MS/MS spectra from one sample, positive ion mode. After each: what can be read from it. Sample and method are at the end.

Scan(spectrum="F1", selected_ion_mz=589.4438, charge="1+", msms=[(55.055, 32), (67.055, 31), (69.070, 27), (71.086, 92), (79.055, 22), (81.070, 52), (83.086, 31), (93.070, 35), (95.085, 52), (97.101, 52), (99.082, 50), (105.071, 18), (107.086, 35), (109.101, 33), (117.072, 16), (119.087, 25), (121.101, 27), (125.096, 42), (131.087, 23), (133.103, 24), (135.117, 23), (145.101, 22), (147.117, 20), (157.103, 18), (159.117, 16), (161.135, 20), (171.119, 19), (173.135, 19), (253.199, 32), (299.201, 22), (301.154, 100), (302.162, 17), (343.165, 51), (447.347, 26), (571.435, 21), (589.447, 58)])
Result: Composition C36H61O6+; not identified further. Confidence 0.97. Eluted at 316 s.
Assigned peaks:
- 55.055: C4H7+
- 67.055: C5H7+
- 69.070: C5H9+
- 71.086: C5H11+
- 79.055: C6H7+
- 81.070: C6H9+
- 83.086: C6H11+
- 93.070: C7H9+
- 95.085: C7H11+
- 97.101: C7H13+
- 99.082: C6H11O+
- 105.071: C8H9+
- 107.086: C8H11+
- 109.101: C8H13+
- 121.101: C9H13+
- 125.096: C8H13O+
- 135.117: C10H15+
- 145.101: C11H13+
- 147.117: C11H15+
- 159.117: C12H15+
- 299.201: C20H27O2+
- 447.347: C28H47O4+
- 571.435: C36H59O5+ loss of H2O
- 589.447: precursor

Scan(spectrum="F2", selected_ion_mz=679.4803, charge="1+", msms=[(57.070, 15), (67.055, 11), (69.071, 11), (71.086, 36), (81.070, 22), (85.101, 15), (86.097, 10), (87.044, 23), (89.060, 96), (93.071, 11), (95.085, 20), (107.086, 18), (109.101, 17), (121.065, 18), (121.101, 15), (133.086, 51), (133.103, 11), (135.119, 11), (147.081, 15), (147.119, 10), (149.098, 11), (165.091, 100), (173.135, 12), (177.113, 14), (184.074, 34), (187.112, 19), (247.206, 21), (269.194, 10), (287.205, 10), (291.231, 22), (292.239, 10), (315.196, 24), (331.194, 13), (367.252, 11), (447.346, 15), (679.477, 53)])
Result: Small ions: 121.101 C9H13+, 109.101 C8H13+, 107.086 C8H11+, 95.085 C7H11+, 93.071 C7H9+, 89.060 C4H9O2+, 87.044 C4H7O2+, 86.097 C5H12N+, 85.101 C6H13+, 81.070 C6H9+, 71.086 C5H11+, 69.071 C5H9+, 67.055 C5H7+, 57.070 C4H9+. No confident formula. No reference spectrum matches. Eluted at 325 s.

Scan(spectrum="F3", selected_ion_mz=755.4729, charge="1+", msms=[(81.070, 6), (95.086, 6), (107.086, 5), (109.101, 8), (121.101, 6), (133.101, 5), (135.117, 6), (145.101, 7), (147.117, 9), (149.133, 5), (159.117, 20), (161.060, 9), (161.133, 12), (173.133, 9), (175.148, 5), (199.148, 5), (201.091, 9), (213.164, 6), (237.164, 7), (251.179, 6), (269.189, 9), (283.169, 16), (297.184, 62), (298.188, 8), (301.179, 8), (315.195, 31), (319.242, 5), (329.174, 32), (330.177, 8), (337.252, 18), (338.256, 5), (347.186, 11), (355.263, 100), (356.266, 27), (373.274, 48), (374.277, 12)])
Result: Small ions: 173.133 C13H17+, 161.133 C12H17+, 159.117 C12H15+, 147.117 C11H15+, 145.101 C11H13+, 135.117 C10H15+, 133.101 C10H13+, 121.101 C9H13+, 109.101 C8H13+, 95.086 C7H11+, 81.070 C6H9+. No confident formula. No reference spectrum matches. Eluted at 241 s.

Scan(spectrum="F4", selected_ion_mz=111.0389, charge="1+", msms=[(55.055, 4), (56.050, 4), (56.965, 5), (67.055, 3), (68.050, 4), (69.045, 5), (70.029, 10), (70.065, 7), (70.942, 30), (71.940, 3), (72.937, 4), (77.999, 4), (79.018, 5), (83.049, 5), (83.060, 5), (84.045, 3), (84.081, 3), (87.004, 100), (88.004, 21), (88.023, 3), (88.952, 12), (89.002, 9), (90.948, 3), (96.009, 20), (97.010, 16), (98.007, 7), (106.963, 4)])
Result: No confident formula. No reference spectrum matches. Eluted at 540 s.

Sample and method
Organism: Mus musculus
Mass spectrometer: Q-Exactive
Preparation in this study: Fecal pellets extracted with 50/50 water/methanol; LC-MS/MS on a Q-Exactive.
Sample metadata: cage: 5; extract: 50/50 water/methanol; treatment: intermittent hypoxia (IHH); medium: high-fat diet; setting: In chamber; latitude and longitude as deposited: 32.84 N, 117.26 W; material: feces; genotype: LDLR knockout; dose: 6 weeks; time: collection 13
Project: Mouse Fecal Metabolites
